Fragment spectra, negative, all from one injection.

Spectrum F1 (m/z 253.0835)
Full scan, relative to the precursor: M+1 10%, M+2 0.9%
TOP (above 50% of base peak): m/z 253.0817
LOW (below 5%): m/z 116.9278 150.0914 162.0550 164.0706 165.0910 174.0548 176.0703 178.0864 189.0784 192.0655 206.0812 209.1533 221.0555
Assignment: C11H13N2O5-; most likely C11H14N2O5 as [M-H]-. No structure assigned. Elutes at 10.5 min. Collision energy 35.
Peaks: m/z 253.0817 C11H13N2O5- precursor; m/z 221.0555 C10H9N2O4-; m/z 192.0655 C10H10NO3-; m/z 178.0864 C10H12NO2-; m/z 176.0703 C10H10NO2-; m/z 174.0548 C10H8NO2-; m/z 165.0910 C10H13O2-; m/z 164.0706 C9H10NO2-; m/z 162.0550 C9H8NO2-; m/z 150.0914 C9H12NO-
Structure candidates for C11H14N2O5 [M-H]-, most likely first: 6-tert-butyl-3-methyl-2,4-dinitrophenol, Cc1c([N+](=O)[O-])cc(C(C)(C)C)c(O)c1[N+](=O)[O-] (45%); 2-tert-butyl-3-methyl-4,6-dinitrophenol, Cc1c([N+](=O)[O-])cc([N+](=O)[O-])c(O)c1C(C)(C)C (in silico) (3%); none of these (52%)

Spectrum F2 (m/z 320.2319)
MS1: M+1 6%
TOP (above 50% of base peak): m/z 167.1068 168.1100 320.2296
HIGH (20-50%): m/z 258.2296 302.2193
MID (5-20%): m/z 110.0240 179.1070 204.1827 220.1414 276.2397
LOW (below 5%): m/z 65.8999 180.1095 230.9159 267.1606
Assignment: Composition C20H31O3-; not identified further. The selected precursor is its M+1 isotope peak. Elutes at 10.6 min. Collision energy 35.

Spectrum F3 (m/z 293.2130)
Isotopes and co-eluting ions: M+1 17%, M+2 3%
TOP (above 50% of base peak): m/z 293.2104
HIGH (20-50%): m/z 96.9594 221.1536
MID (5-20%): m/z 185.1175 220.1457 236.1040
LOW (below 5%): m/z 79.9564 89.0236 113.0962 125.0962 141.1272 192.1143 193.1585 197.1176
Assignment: Composition C18H29O3-; not identified further. Elutes at 10.5 min. Collision energy 35.

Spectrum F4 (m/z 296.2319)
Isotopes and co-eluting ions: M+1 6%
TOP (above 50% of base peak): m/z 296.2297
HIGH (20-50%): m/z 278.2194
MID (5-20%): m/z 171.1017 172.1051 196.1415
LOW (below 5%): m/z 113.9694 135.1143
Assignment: Composition C18H31O3-; not identified further. The selected precursor is its M+1 isotope peak. Elutes at 10.5 min. Collision energy 35.

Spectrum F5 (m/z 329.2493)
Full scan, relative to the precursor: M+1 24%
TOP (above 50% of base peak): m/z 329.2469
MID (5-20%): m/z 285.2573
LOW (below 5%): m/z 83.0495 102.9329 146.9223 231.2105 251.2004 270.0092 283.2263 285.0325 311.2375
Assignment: Probably FA 22:5, C22H34O2, as [M-H]-. Elutes at 10.6 min. Collision energy 35.
Peaks: m/z 329.2469 C22H33O2- precursor; m/z 311.2375 C22H31O-; m/z 285.2573 C21H33-; m/z 251.2004 C16H27O2-; m/z 231.2105 C17H27-; m/z 83.0495 C5H7O-

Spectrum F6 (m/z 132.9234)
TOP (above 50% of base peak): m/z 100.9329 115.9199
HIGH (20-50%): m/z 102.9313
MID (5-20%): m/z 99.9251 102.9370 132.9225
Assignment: Likely inorganic or metal-containing ion. Elutes at 10.6 min. Collision energy 35.

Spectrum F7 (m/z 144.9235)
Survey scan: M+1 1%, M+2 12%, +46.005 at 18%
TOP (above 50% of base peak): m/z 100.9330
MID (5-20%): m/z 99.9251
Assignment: Likely inorganic or metal-containing ion. Elutes at 10.5 min. Collision energy 35.

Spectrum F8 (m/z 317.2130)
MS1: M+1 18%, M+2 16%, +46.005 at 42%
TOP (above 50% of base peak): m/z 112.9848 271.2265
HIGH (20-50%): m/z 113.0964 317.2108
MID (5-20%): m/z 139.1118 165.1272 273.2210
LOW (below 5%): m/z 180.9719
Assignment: Best ion formula, uncertain: C20H29O3-. Much of the strong signal is not assigned to this ion. Elutes at 10.5 min. Collision energy 35.

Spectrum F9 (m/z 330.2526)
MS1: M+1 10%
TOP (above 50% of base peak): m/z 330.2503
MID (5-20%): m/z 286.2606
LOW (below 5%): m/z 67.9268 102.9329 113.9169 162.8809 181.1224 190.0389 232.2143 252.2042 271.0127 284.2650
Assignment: Best ion formula, uncertain: C22H33O2-. The selected precursor is its M+1 isotope peak. Elutes at 10.6 min. Collision energy 35.

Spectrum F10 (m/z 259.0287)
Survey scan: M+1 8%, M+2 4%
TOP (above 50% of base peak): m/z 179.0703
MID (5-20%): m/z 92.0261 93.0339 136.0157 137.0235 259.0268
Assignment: Likely propyl 4-hydroxybenzoate sulfate, CCCOC(=O)c1ccc(OS(=O)(=O)O)cc1 (C10H12O6S, [M-H]-). Elutes at 10.5 min. Collision energy 35.
Peaks: m/z 259.0268 C10H11O6S- precursor; m/z 179.0703 C10H11O3-; m/z 137.0235 C7H5O3-; m/z 93.0339 C6H5O-; m/z 92.0261 C6H4O-•
Structure candidates for C10H12O6S [M-H]-, most likely first: propyl 4-hydroxybenzoate sulfate, CCCOC(=O)c1ccc(OS(=O)(=O)O)cc1 (76%); none of these (24%)

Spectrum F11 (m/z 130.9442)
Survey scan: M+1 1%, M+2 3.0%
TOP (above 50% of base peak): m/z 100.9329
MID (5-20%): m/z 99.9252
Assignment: Likely inorganic or metal-containing ion. Elutes at 10.6 min. Collision energy 35.

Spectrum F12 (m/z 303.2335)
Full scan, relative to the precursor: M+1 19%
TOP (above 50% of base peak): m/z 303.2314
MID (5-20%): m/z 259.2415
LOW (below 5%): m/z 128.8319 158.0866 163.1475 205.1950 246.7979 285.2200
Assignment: C20H31O2-; most likely C20H32O2 as [M-H]-. No structure assigned. Elutes at 10.5 min. Collision energy 35.
Peaks: m/z 303.2314 C20H31O2- precursor; m/z 285.2200 C20H29O-; m/z 259.2415 C19H31-; m/z 205.1950 C15H25-; m/z 163.1475 C12H19-

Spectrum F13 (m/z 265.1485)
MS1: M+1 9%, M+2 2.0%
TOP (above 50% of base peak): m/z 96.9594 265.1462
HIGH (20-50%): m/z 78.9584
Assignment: C12H25O4S-; most likely C12H26O4S as [M-H]-. No structure assigned. Likely class: Organic sulfuric acids and derivatives. This scan alone may not settle the call. Elutes at 10.5 min. Collision energy 35.
Peaks: m/z 265.1462 C12H25O4S- precursor; m/z 96.9594 HO4S-
Structure candidates for C12H26O4S [M-H]-, most likely first: Dodecyl sulfate, CCCCCCCCCCCCOS(=O)(=O)O (24%); dodecan-5-yl hydrogen sulfate, CCCCCCCC(CCCC)OS(=O)(=O)O (5%); dodecan-6-yl hydrogen sulfate, CCCCCCC(CCCCC)OS(=O)(=O)O (5%); 2-methylundecyl hydrogen sulfate, CCCCCCCCCC(C)COS(=O)(=O)O (4%); 7-methylundecyl hydrogen sulfate, CCCCC(C)CCCCCCOS(=O)(=O)O (4%); none of these (58%)

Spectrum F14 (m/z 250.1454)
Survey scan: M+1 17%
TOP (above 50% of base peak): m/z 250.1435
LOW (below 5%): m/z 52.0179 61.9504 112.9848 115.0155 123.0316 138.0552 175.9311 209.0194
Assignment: Best ion formula, uncertain: C14H20NO3-. Elutes at 10.5 min. Collision energy 35.

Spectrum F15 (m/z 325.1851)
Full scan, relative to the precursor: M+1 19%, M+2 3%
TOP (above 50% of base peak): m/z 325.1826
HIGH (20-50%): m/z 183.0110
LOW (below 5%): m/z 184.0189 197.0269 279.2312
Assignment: Tentatively 4-dodecan-6-ylbenzenesulfonic acid, CCCCCCC(CCCCC)c1ccc(S(=O)(=O)O)cc1 or a related isomer (C18H30O3S, [M-H]-). Elutes at 10.5 min. Collision energy 35.
Peaks: m/z 325.1826 C18H29O3S- precursor; m/z 197.0269 C9H9O3S-; m/z 184.0189 C8H8O3S-•; m/z 183.0110 C8H7O3S-
Structure candidates for C18H30O3S [M-H]-, most likely first: 4-dodecan-3-ylbenzenesulfonic acid, CCCCCCCCCC(CC)c1ccc(S(=O)(=O)O)cc1 (30%); 4-dodecan-2-ylbenzenesulfonic acid, CCCCCCCCCCC(C)c1ccc(S(=O)(=O)O)cc1 (9%); 4-dodecan-6-ylbenzenesulfonic acid, CCCCCCC(CCCCC)c1ccc(S(=O)(=O)O)cc1 (3%); 4-(4,6,8-trimethylnonan-3-yl)benzenesulfonic acid, CCC(c1ccc(S(=O)(=O)O)cc1)C(C)CC(C)CC(C)C (3%); none of these (55%)

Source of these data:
Organism: Homo sapiens
MS platform: Thermo Fusion Tribrid Orbitrap
Sample metadata: clinical group: non-IBD control; material: colon biopsy; treatment: none (non-IBD control); chromatography: Reversed phase; ACQUITY UPLC CSH C18 (100 x 1 mm, 1.7 um); factor: Control; sample source: Biopsy
Dataset: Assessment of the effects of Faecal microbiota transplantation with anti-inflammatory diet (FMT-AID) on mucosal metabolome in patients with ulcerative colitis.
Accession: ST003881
